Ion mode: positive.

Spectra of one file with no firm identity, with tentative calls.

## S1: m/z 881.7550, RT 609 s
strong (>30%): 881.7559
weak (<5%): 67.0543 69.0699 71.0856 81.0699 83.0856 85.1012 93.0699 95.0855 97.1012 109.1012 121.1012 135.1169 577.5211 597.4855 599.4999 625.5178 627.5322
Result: Fragments: 599.4999 C37H68NaO4+, 95.0855 C7H11+, 81.0699 C6H9+. C55H102NaO6+; most likely C55H102O6 as [M+Na]+. No structure assigned. Likely class: Glycerolipids.

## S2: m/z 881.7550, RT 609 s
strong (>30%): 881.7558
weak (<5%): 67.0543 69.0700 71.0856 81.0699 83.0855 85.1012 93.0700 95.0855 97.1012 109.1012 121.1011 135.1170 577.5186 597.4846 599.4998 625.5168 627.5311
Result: Fragment formulas: 599.4998 C37H68NaO4+, 95.0855 C7H11+, 69.0700 C5H9+. C55H102NaO6+; most likely C55H102O6 as [M+Na]+. No structure assigned. Likely class: Glycerolipids.

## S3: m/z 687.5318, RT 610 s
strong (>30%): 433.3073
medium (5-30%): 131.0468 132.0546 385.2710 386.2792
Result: Formula candidates: C44H72NaO4+ 0.10.

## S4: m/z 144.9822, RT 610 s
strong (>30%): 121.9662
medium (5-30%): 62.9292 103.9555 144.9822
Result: Reads as inorganic or metal-containing ion.

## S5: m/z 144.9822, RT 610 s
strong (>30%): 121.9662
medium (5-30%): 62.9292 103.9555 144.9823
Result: Reads as inorganic or metal-containing ion.

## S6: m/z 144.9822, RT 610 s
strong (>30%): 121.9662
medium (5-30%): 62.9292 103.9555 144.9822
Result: Reads as inorganic or metal-containing ion.

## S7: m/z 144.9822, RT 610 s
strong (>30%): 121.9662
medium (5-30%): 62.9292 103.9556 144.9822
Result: Reads as inorganic or metal-containing ion.

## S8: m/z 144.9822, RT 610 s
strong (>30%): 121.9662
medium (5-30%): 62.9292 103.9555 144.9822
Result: Reads as inorganic or metal-containing ion.

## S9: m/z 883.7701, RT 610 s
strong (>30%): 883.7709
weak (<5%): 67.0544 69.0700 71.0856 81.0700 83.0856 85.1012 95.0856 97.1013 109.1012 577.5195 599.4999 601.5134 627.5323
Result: Peaks explained: 627.5323 C39H72NaO4+, 599.4999 C37H68NaO4+, 95.0856 C7H11+, 81.0700 C6H9+, 71.0856 C5H11+, 69.0700 C5H9+. C55H104NaO6+; most likely C55H104O6 as [M+Na]+. No structure assigned. Likely class: Glycerolipids.

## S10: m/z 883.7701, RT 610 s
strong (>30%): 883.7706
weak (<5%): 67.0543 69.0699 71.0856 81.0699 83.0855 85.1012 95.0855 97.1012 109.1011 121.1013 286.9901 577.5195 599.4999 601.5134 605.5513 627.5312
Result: Fragment formulas: 599.4999 C37H68NaO4+, 95.0855 C7H11+, 81.0699 C6H9+, 71.0856 C5H11+. C55H104NaO6+; most likely C55H104O6 as [M+Na]+. No structure assigned. Likely class: Glycerolipids.

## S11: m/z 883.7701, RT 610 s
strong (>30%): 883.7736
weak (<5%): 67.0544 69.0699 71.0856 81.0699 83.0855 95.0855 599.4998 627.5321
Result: C55H104NaO6+; most likely C55H104O6 as [M+Na]+. No structure assigned. Likely class: Glycerolipids. A better scan would help confirm this.

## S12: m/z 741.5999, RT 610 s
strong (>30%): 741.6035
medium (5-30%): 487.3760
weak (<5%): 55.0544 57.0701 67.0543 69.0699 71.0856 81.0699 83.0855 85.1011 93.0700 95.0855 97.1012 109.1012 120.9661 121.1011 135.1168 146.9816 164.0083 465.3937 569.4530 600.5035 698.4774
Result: Peaks explained: 487.3760 C29H52NaO4+, 95.0855 C7H11+, 81.0699 C6H9+, 69.0699 C5H9+. Ion formula probably C45H82NaO6+.

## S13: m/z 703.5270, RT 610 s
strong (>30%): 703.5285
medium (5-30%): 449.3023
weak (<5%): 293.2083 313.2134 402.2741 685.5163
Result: Neutral losses: H2O to 685.5163. Formula candidates: C44H72NaO5+ 0.45.

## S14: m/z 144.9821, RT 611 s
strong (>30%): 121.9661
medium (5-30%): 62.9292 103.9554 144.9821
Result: Reads as inorganic or metal-containing ion.

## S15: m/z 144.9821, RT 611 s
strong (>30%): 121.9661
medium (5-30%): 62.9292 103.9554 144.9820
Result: Reads as inorganic or metal-containing ion.
